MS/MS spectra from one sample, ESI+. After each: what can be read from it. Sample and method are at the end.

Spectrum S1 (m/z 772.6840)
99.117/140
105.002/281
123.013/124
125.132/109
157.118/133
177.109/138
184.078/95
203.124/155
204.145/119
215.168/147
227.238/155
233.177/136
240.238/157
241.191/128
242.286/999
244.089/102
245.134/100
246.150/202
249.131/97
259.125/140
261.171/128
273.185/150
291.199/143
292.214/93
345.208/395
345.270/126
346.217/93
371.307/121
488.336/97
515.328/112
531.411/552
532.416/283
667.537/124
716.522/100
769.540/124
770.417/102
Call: Fragments with one fitting formula: 125.132 C9H17+, 99.117 C7H15+. Retention 10.9 min.

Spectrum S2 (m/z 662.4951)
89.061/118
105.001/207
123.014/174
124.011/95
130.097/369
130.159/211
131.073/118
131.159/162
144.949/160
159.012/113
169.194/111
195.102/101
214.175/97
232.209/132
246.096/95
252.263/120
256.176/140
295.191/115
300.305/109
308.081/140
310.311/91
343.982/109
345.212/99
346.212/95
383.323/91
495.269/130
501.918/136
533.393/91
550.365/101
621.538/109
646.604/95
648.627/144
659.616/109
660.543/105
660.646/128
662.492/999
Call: Fragments with one fitting formula: 169.194 C12H25+, 130.159 C8H20N+, 130.097 C5H12N3O+. Retention 11.0 min.

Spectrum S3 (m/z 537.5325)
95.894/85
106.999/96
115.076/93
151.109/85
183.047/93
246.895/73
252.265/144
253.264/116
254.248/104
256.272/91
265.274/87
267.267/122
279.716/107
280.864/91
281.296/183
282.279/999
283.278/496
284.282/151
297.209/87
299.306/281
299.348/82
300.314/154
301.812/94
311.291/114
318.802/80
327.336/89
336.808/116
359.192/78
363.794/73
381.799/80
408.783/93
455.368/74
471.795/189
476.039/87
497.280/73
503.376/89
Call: Best ion formula, uncertain: C34H69N2O2+. This scan alone may not settle the call. Retention 11.1 min.
Peaks: 115.076 = C6H11O2+; 253.264 = C16H33N2+; 254.248 = C16H32NO+; 267.267 = C18H35O+; 281.296 = C18H37N2+; 282.279 = C18H36NO+; 299.306 = C18H39N2O+; 327.336 = C20H43N2O+
Ranked candidates for C34H68N2O2 [M+H]+: N-[2-(hexadecanoylamino)ethyl]hexadecanamide, CCCCCCCCCCCCCCCC(=O)NCCNC(=O)CCCCCCCCCCCCCCC (15%); 2-hexyl-N-[2-(2-hexyldecanoylamino)ethyl]decanamide, CCCCCCCCC(CCCCCC)C(=O)NCCNC(=O)C(CCCCCC)CCCCCCCC (3%); not listed (82%)

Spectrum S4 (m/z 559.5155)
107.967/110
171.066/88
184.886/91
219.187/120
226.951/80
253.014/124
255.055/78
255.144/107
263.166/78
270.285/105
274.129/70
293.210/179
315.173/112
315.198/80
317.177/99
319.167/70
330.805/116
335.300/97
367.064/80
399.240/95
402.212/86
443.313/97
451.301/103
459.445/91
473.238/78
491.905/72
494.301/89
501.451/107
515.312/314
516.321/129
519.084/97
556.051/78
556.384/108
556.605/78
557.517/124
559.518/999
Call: Best ion formula, uncertain: C34H68N2NaO2+. Another ion of the same compound would help confirm this. Retention 11.2 min.

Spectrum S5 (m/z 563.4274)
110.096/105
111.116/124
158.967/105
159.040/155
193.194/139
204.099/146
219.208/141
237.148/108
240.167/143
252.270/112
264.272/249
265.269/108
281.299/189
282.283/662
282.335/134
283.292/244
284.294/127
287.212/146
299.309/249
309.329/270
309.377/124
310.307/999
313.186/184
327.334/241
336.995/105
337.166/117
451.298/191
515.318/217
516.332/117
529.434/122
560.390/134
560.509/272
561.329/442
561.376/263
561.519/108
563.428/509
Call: Best ion formula, uncertain: C29H59N2O8+. This scan alone may not settle the call. Retention 11.4 min.

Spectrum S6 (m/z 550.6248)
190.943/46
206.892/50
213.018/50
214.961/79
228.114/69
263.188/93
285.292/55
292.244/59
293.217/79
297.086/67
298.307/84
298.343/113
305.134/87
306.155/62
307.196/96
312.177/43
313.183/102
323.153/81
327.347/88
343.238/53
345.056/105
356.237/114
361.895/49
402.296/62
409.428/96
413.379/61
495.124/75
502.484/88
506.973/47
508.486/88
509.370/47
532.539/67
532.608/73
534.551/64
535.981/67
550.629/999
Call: Best ion formula, uncertain: C38H80N+. This scan alone may not settle the call. Retention 12.0 min.

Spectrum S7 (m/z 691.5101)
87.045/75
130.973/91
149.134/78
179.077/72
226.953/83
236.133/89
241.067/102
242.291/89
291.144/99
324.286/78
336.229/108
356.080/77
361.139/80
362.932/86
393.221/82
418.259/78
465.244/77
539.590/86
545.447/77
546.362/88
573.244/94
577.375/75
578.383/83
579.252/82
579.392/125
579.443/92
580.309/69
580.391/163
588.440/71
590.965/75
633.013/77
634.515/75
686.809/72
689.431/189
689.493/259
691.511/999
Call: Fragments with one fitting formula: 149.134 C11H17+, 87.045 C4H7O2+. Retention 12.3 min.

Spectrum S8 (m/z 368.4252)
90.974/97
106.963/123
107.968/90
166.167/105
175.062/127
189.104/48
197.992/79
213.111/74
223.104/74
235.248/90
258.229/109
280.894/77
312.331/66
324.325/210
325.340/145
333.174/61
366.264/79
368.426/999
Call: Best ion formula, uncertain: C25H54N+. This scan alone may not settle the call. Retention 12.5 min.

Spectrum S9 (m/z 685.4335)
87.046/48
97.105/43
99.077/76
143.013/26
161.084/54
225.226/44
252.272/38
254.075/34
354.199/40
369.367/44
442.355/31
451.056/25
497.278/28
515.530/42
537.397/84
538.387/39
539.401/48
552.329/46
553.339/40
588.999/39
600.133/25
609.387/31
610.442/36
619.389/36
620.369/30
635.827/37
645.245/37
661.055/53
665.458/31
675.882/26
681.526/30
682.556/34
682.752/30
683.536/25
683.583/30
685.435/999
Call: Best ion formula, uncertain: C42H63NaO4P+. Another ion of the same compound would help confirm this. Retention 12.8 min.

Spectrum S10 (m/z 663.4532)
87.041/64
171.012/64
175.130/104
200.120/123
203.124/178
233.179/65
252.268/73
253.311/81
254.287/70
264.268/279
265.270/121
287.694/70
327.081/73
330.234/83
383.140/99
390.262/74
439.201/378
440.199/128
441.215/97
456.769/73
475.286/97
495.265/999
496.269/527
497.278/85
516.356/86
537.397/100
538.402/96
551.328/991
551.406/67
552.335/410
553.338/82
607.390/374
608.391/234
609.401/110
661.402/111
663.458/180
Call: Likely Tris(2,4-di-tert-butylphenyl)phosphate, CC(C)(C)c1ccc(OP(=O)(Oc2ccc(C(C)(C)C)cc2C(C)(C)C)Oc2ccc(C(C)(C)C)cc2C(C)(C)C)c(C(C)(C)C)c1 (C42H63O4P, [M+H]+). Retention 12.8 min.
Peaks: 383.140 = C22H24O4P+; 439.201 = C26H32O4P+; 495.265 = C30H40O4P+; 497.278 = C30H42O4P+; 551.328 = C34H48O4P+; 607.390 = C38H56O4P+ (loss of C4H8); 663.458 = precursor
Ranked candidates for C42H63O4P [M+H]+: Tris(2,4-di-tert-butylphenyl)phosphate, CC(C)(C)c1ccc(OP(=O)(Oc2ccc(C(C)(C)C)cc2C(C)(C)C)Oc2ccc(C(C)(C)C)cc2C(C)(C)C)c(C(C)(C)C)c1 (79%); not listed (21%)

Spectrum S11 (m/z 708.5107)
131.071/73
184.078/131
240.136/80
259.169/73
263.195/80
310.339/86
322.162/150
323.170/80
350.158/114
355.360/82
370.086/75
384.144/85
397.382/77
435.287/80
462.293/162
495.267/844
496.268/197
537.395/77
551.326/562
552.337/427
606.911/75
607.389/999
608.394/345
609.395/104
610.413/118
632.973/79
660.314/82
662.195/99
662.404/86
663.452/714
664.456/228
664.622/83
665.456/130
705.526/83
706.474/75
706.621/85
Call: Precursor loses C2H7N to 663.452. Tentative formulas, best first: C37H76NO7P2+, score 0.18. Retention 12.8 min.

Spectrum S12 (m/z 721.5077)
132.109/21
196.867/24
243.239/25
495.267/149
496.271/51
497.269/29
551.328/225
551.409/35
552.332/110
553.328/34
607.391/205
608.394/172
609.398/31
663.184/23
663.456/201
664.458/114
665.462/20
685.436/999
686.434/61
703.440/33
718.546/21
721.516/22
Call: Best ion formula, uncertain: C44H70N2O4P+. Another ion of the same compound would help confirm this. Retention 12.9 min.
Peaks: 495.267 = C30H40O4P+; 551.328 = C34H48O4P+; 607.391 = C38H56O4P+; 663.456 = C42H64O4P+ (loss of C2H6N2)

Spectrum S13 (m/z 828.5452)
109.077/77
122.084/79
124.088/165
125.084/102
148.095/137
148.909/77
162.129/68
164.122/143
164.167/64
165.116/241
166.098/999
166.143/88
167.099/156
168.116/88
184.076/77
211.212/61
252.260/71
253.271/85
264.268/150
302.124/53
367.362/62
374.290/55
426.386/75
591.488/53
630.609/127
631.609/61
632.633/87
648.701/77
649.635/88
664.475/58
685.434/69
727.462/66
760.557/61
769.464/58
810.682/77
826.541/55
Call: Fragments with one fitting formula: 162.129 C11H16N+, 109.077 C6H9N2+. Retention 12.9 min.

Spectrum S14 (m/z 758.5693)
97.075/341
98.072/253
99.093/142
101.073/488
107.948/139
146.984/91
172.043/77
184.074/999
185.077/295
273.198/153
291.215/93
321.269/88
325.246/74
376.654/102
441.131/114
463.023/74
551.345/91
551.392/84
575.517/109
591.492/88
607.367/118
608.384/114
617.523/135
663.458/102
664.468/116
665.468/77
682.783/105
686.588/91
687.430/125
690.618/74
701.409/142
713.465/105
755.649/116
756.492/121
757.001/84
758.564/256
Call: C42H81NO8P+; most likely C42H80NO8P as [M+H]+. No structure assigned. Retention 13.0 min.

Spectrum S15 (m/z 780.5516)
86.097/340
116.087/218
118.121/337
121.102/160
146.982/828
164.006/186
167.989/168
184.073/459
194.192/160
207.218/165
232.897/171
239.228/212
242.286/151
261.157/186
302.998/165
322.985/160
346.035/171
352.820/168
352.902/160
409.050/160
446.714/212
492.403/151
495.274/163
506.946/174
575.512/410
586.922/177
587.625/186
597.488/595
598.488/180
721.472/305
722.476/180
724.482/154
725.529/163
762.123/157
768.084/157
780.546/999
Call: C42H80NNaO8P+; most likely C42H80NO8P as [M+Na]+. No structure assigned. Retention 13.1 min.

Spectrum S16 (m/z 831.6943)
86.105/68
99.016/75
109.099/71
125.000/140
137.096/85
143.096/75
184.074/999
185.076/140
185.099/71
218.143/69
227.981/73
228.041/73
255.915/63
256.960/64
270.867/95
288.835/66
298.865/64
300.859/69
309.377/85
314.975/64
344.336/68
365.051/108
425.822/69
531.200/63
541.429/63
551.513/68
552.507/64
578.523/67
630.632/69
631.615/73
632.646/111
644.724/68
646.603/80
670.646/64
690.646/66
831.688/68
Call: C47H96N2O7P+; most likely C47H92NO7P as [M+NH4]+. No structure assigned. Retention 13.3 min.
Peaks: 125.000 = C2H6O4P+; 137.096 = C9H13O+; 184.074 = C5H15NO4P+; 228.041 = C9H11NO4P+; 551.513 = C34H67N2O3+; 578.523 = C33H73NO4P+; 831.688 = precursor

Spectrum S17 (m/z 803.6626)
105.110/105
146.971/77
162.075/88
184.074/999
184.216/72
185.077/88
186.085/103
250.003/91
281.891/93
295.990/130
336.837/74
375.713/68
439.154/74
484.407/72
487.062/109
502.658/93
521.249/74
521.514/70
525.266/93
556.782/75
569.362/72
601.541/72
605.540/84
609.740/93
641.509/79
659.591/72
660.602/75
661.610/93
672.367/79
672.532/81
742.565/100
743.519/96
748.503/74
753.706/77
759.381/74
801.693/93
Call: Best ion formula, uncertain: C45H92N2O7P+. Retention 13.3 min.
Peaks: 162.075 = C6H12NO4+; 184.074 = C5H15NO4P+; 672.532 = C38H75NO6P+

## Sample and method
Instrument: maXis
Run type: blank
Study: CF Strains ASM Media
